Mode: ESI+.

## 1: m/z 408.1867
293.1646	1
229.1107	8
212.1021	1
211.0965	15	C11H15O4+
193.0861	6	C11H13O3+
181.0880	3
168.0737	11
167.0702	100	C9H11O3+
86.0972	2
85.0298	3
Assignment: Tentatively COc1cc(CC(O)CO)cc(OC)c1OC1OC(CO)C(O)C(O)C1O or a related isomer (C17H26O10, [M+NH4]+). RT = 48 s.
Structure candidates for C17H26O10 [M+NH4]+, most likely first: COc1cc(CC(O)CO)cc(OC)c1OC1OC(CO)C(O)C(O)C1O: 53%; Todatriol glucoside, COc1cc(CC(O)COC2OC(CO)C(O)C(O)C2O)cc(O)c1OC: 10%; COc1cc(CC(O)COC2OC(CO)C(O)C(O)C2O)cc(OC)c1O: 6%; none of these: 31%

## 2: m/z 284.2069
284.2076	2	C12H30NO6+ precursor
266.1392	1
241.1542	1
240.1521	14
239.1488	100	C10H23O6+ (loss of C2H7N)
221.1386	1
205.0391	1
203.0226	1
195.1226	2
187.0276	2
183.1127	3
177.1122	7
153.0409	1
152.0567	4
151.0965	5	C6H15O4+
134.0892	4
133.0860	51	C6H13O3+
107.0708	1
90.0634	2
89.0602	57	C4H9O2+
87.0447	1
Assignment: Tentatively 3,6,9,12,15-Pentaoxaheptadecan-1-ol, CCOCCOCCOCCOCCOCCO (C12H26O6, [M+NH4]+). RT = 48 s.
Structure candidates for C12H26O6 [M+NH4]+, most likely first: 3,6,9,12,15-Pentaoxaheptadecan-1-ol, CCOCCOCCOCCOCCOCCO: 55%; none of these: 45%

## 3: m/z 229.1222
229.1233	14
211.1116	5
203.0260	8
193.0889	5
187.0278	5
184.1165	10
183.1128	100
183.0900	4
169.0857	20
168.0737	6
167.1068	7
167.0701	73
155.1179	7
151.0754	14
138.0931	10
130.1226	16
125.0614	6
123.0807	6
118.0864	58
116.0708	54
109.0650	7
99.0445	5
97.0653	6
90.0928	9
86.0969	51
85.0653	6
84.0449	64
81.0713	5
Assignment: Losses from the precursor: C6H6 to 151.0754. Fragments with one fitting formula: 123.0807 C8H11O+, 109.0650 C7H9O+, 99.0445 C5H7O2+, 97.0653 C6H9O+, 86.0969 C5H12N+, 85.0653 C5H9O+. Often a marker: 86.0969 (leucine or isoleucine immonium); isomers are possible. Formula: undetermined. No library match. RT = 49 s

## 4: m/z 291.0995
275.1551	4
273.1345	6
228.0706	3
176.1204	5
171.1017	8	C9H15O3+
165.0566	4
162.0605	19
159.0785	3
147.0459	24
147.0292	4
146.0352	8
145.0317	100	C6H9O2S+
140.0438	2
139.0389	26	C7H7O3+
132.1035	3
131.0836	4
130.0500	11	C5H8NO3+
129.1142	2
129.0561	2
127.0983	6
123.0442	13	C7H7O2+
113.0721	2
99.0455	3
95.0505	2
86.0977	3
85.0294	3
84.0450	25	C4H6NO+
81.0710	3
Assignment: Tentatively Glutamyl-S-allylcysteine, C=CCSCC(NC(=O)CCC(N)C(=O)O)C(=O)O or a related isomer (C11H18N2O5S, [M+H]+). This scan alone may not settle the call. RT = 49 s.
Structure candidates for C11H18N2O5S [M+H]+, most likely first: Glutamyl-S-allylcysteine, C=CCSCC(NC(=O)CCC(N)C(=O)O)C(=O)O: 9%; CC=CSCC(NC(=O)CCC(N)C(=O)O)C(=O)O: 7%; none of these: 84%

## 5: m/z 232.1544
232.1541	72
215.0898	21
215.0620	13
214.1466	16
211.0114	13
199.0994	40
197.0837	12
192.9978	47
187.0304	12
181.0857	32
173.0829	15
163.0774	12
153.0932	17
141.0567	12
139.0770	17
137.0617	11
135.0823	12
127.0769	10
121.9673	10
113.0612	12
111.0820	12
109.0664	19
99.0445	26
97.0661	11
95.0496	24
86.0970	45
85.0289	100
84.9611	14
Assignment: Best ion formula, uncertain: C11H22NO4+. Much of the strong signal is not assigned to this ion. RT = 49 s

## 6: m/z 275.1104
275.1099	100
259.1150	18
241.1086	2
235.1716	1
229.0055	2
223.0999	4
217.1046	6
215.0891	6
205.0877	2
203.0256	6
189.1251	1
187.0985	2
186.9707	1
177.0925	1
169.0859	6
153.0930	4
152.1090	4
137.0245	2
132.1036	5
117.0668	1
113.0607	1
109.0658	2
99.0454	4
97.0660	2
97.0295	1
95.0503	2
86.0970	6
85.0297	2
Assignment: Losses from the precursor: C2H4O2 to 215.0891. Fragments with one fitting formula: 113.0607 C6H9O2+, 86.0970 C5H12N+. Often a marker: 86.0970 (leucine or isoleucine immonium); isomers are possible. Formula: undetermined. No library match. RT = 50 s

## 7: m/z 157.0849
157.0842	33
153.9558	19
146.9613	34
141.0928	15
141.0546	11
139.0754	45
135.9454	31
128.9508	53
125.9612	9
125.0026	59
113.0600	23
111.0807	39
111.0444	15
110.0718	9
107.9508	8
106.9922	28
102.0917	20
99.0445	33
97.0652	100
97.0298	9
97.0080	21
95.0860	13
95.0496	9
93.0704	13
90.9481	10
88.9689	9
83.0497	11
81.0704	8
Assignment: Losses from the precursor: H2O to 139.0754, CH2O2 to 111.0807. Fragments with one fitting formula: 113.0600 C6H9O2+, 111.0807 C7H11O+, 111.0444 C6H7O2+, 99.0445 C5H7O2+, 97.0652 C6H9O+, 95.0860 C7H11+, 95.0496 C6H7O+, 93.0704 C7H9+, 83.0497 C5H7O+, 81.0704 C6H9+. Formula: undetermined. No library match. RT = 51 s

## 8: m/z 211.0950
211.0941	39
195.0648	12	C10H11O4+ (loss of CH4)
193.0855	6	C11H13O3+ (loss of H2O)
189.0461	8
187.0276	8
181.0885	7
177.0546	14	C10H9O3+ (loss of CH6O)
168.0736	9
167.0703	100	C9H11O3+ (loss of C2H4O)
165.0546	24	C9H9O3+ (loss of C2H6O)
163.0410	6
153.0911	5	C9H13O2+ (loss of C2H2O2)
153.0547	12	C8H9O3+ (loss of C3H6O)
151.0390	42	C8H7O3+ (loss of C3H8O)
149.0597	44	C9H9O2+ (loss of C2H6O2)
137.0598	6	C8H9O2+ (loss of C3H6O2)
135.0805	5	C9H11O+ (loss of C2H4O3)
135.0441	12	C8H7O2+ (loss of C3H8O2)
125.0599	43	C7H9O2+ (loss of C4H6O2)
123.0444	7	C7H7O2+ (loss of C4H8O2)
121.0649	8	C8H9O+ (loss of C3H6O3)
109.0653	7	C7H9O+
107.0496	10	C7H7O+
105.0339	19	C7H5O+
99.0447	5	C5H7O2+
95.0870	6
95.0496	9	C6H7O+
93.0704	6	C7H9+
Assignment: Best ion formula, uncertain: C11H15O4+. This scan alone may not settle the call. RT = 51 s

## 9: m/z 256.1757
240.1520	10
239.1487	83	C10H23O6+ (loss of NH3)
239.1143	3
229.0669	2
221.1205	2
195.1230	4	C8H19O5+ (*OCCOCCOCCOCCO)
177.1122	10	C8H17O4+ (*CCOCCOCCOCCO)
151.0967	6	C6H15O4+ (*OCCOCCOCCO)
151.0777	2
137.0615	3
134.0895	6
133.0860	71	C6H13O3+ (*CCOCCOCCO)
123.1184	9
123.0821	2
121.0660	2
111.0817	2
109.0662	2
107.0719	3
104.1074	8
101.0609	2
99.0455	3
97.0662	2
95.0505	3
90.0635	6
89.0602	100	C4H9O2+ (*CCOCCO)
86.0977	2
84.0822	2
81.0712	3
Assignment: Likely pentaethylene glycol, OCCOCCOCCOCCOCCO (C10H22O6, [M+NH4]+). RT = 52 s.
Structure candidates for C10H22O6 [M+NH4]+, most likely first: pentaethylene glycol, OCCOCCOCCOCCOCCO: 89%; none of these: 11%

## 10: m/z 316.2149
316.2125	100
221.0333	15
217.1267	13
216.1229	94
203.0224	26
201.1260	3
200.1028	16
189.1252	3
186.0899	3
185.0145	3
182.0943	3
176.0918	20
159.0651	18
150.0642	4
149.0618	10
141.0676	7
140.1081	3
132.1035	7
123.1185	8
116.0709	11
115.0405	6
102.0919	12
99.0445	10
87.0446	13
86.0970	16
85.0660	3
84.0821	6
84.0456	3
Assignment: Fragments with one fitting formula: 116.0709 C5H10NO2+, 102.0919 C5H12NO+, 99.0445 C5H7O2+, 87.0446 C4H7O2+, 86.0970 C5H12N+. Often a marker: 86.0970 (leucine or isoleucine immonium); isomers are possible. Formula: undetermined. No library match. RT = 52 s

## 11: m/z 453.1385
447.3539	3
292.0943	6
291.0859	27	C15H15O6+
273.0798	2
251.1036	2
238.0047	2
225.1135	2
213.1266	6	C15H17O+
207.0685	7
165.0544	18	C9H9O3+
163.0398	2
151.0405	3
147.0447	12	C9H7O2+
140.0441	7
139.0390	100	C7H7O3+
124.0489	3
123.0442	46	C7H7O2+
120.0823	1
117.9673	1
97.0296	2
86.0976	2
85.0297	7
Assignment: Tentatively Catechin 7-O-glucopyranoside, OCC1OC(Oc2cc(O)c3c(c2)OC(c2ccc(O)c(O)c2)C(O)C3)C(O)C(O)C1O or a related isomer (C21H24O11, [M+H]+). Likely class: Flavonoids. RT = 52 s.
Structure candidates for C21H24O11 [M+H]+, most likely first: Catechin 7-O-glucopyranoside, OCC1OC(Oc2cc(O)c3c(c2)OC(c2ccc(O)c(O)c2)C(O)C3)C(O)C(O)C1O: 50%; Catechin-5-O-glucoside, OCC1OC(Oc2cc(O)cc3c2CC(O)C(c2ccc(O)c(O)c2)O3)C(O)C(O)C1O: 17%; Catechin 4'-O-glucopyranoside, OCC1OC(Oc2ccc(C3Oc4cc(O)cc(O)c4CC3O)cc2O)C(O)C(O)C1O: 7%; Catechin 3'-glucoside, OCC1OC(Oc2cc(C3Oc4cc(O)cc(O)c4CC3O)ccc2O)C(O)C(O)C1O: 5%; none of these: 21%

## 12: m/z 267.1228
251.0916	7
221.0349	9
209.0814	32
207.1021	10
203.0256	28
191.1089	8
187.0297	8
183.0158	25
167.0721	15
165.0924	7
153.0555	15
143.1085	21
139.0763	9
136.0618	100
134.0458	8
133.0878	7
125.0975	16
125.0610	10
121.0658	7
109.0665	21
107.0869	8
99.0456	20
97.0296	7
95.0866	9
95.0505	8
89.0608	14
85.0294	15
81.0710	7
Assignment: Losses from the precursor: C2H4O2 to 207.1021. Fragments with one fitting formula: 153.0555 C8H9O3+, 139.0763 C8H11O2+, 121.0658 C8H9O+. Formula: undetermined. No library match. RT = 53 s

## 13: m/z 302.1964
302.1960	68	C15H28NO5+ precursor
184.1696	2
151.0390	4
128.1071	4
124.1203	3
123.1170	25	C9H15+
123.0442	1
103.0949	6
102.0917	100	C5H12NO+
95.0860	1
86.0971	1
84.0814	3
81.0705	6	C6H9+
Assignment: Tentatively CC1(C)CC(OC(=O)CCC(=O)O)CC(C)(C)N1CCO (C15H27NO5, [M+H]+). RT = 53 s.
Structure candidates for C15H27NO5 [M+H]+, most likely first: CC1(C)CC(OC(=O)CCC(=O)O)CC(C)(C)N1CCO: 66%; CC1(C)CC(O)CC(C)(C)N1CCOC(=O)CCC(=O)O: 5%; CCON1C(C)(C)CC(OC(=O)CCC(=O)O)CC1(C)C: 4%; CC(O)N1C(C)(C)CC(OC(=O)CCC(=O)O)CC1(C)C: 3%; none of these: 22%

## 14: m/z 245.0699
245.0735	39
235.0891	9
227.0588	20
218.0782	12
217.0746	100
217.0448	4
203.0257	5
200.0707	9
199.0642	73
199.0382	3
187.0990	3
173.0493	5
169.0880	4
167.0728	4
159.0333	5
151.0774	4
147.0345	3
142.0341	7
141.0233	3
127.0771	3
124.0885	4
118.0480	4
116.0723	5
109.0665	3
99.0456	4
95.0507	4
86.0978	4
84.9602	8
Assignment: Likely metal adduct ion. RT = 53 s

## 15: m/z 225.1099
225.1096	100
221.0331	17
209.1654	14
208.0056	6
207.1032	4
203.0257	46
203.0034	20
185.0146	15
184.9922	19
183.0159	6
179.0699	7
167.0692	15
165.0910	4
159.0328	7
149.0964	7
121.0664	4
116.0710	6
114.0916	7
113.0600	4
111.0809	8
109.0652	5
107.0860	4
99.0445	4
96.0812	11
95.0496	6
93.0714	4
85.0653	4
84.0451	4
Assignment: Best ion formula, uncertain: C10H18NaO4+. Much of the strong signal is not assigned to this ion. RT = 54 s

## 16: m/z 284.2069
284.2075	2	C12H30NO6+ precursor
245.0692	2
241.1537	2
240.1522	15
239.1487	100	C10H23O6+ (loss of C2H7N)
217.0742	2
203.0225	1
199.0634	1
195.1227	4
178.1152	1
177.1120	8
152.0567	4
151.0963	6	C6H15O4+
134.0891	4
133.0860	53	C6H13O3+
109.0650	1
107.0705	1
99.0445	1
90.0636	2
89.0602	59	C4H9O2+
Assignment: Tentatively 3,6,9,12,15-Pentaoxaheptadecan-1-ol, CCOCCOCCOCCOCCOCCO (C12H26O6, [M+NH4]+). Likely class: Organooxygen compounds. RT = 54 s.
Structure candidates for C12H26O6 [M+NH4]+, most likely first: 3,6,9,12,15-Pentaoxaheptadecan-1-ol, CCOCCOCCOCCOCCOCCO: 55%; none of these: 45%

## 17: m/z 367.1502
350.1498	19
349.1391	61	C17H21N2O6+ (loss of H2O)
333.1183	7
332.1182	48
331.1336	16
276.1230	28	C15H18NO4+ (loss of C2H5NO3)
271.1105	11
258.1126	25	C15H16NO3+
230.1034	17
230.0831	8
229.0974	100	C13H13N2O2+
218.0692	12	C11H10N2O3+•
209.0815	12	C11H13O4+
208.9867	36
202.0896	21
189.0754	11
188.0706	97	C11H10NO2+
183.1007	43
170.0606	8	C11H8NO+
156.0809	31	C11H10N+
146.0602	37	C9H8NO+
144.0808	34	C10H10N+
143.1077	6	C8H15O2+
140.0686	9
132.0823	14
130.0652	22	C9H8N+
125.0975	14
85.0297	15
Assignment: [M+H]+ of C17H22N2O7; probably 1-beta-D-Glucopyranosyl-L-tryptophan, NC(Cc1cn(C2OC(CO)C(O)C(O)C2O)c2ccccc12)C(=O)O or a near isomer. RT = 55 s.
Structure candidates for C17H22N2O7 [M+H]+, most likely first: Tryptophan 2-C-mannoside, NC(Cc1c(C2OC(CO)C(O)C(O)C2O)[nH]c2ccccc12)C(=O)O: 30%; 1-beta-D-Glucopyranosyl-L-tryptophan, NC(Cc1cn(C2OC(CO)C(O)C(O)C2O)c2ccccc12)C(=O)O: 22%; O=C(O)C1Cc2c([nH]c3ccccc23)C(C(O)C(O)C(O)C(O)CO)N1: 3%; none of these: 45%

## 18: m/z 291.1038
291.1046	5	C11H19N2O5S+ precursor
275.1506	5
274.0788	2
273.1342	5
255.1287	2
228.0681	3
207.0679	3
171.1013	6	C9H15O3+
165.0546	4	C9H9O3+
163.0629	1
162.0582	20	C6H12NO2S+
147.1258	2
147.0440	23	C9H7O2+
147.0293	3
146.0352	8
145.0318	100	C6H9O2S+
140.0439	2
139.0389	23	C7H7O3+
132.1033	2
131.0832	2
130.0499	12	C5H8NO3+
129.1150	3
127.0993	4
123.0442	14	C7H7O2+
116.0544	2
95.0502	2
86.0976	2
84.0449	24	C4H6NO+
Assignment: Tentatively Glutamyl-S-allylcysteine, C=CCSCC(NC(=O)CCC(N)C(=O)O)C(=O)O or a related isomer (C11H18N2O5S, [M+H]+). RT = 56 s.
Structure candidates for C11H18N2O5S [M+H]+, most likely first: Glutamyl-S-allylcysteine, C=CCSCC(NC(=O)CCC(N)C(=O)O)C(=O)O: 14%; CC=CSCC(NC(=O)CCC(N)C(=O)O)C(=O)O: 11%; none of these: 75%

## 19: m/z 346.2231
346.2222	58	C17H32NO6+ precursor
328.1209	4
287.0629	2
285.0462	3
241.0558	3
223.0441	7
221.0331	5
217.0824	2
204.0265	5
203.0257	8
202.1101	2
189.0900	5
185.0146	3
151.0754	27	C9H11O2+
145.0499	7	C6H9O4+
144.0674	3
143.1082	3
132.1034	3
128.1084	4
125.0974	3
123.1170	19	C9H15+
103.0962	5
102.0918	100	C5H12NO+
101.0247	2
86.0979	5
85.0297	3
84.0814	5	C5H10N+
81.0705	6	C6H9+
Assignment: C17H32NO6+; most likely C17H31NO6 as [M+H]+. No structure assigned. This scan alone may not settle the call. RT = 56 s.
Structure candidates for C17H31NO6 [M+H]+, most likely first: CC1(C)CC(O)CC(C)(C)N1CCOC(=O)CCC(=O)OCCO (in silico): 13%; COC(=O)CC(OCCN1C(C)(C)CC(O)CC1(C)C)C(=O)OC: 4%; none of these: 83%

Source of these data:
Listed for the study as a whole: Homo sapiens, environmental samples
Acquired on: Orbitrap (Q-Exactive)
Preparation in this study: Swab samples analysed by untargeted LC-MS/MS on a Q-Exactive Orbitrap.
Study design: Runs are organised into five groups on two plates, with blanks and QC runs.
Run details: material: swab
